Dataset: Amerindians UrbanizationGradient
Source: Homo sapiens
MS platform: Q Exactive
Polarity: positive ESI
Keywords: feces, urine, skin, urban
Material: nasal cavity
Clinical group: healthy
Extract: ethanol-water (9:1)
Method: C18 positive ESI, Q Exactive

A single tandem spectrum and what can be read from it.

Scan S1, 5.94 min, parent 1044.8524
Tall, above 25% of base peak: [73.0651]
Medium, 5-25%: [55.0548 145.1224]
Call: Small ions: 145.1224 C8H17O2+, 73.0651 C4H9O+, 55.0548 C4H7+.
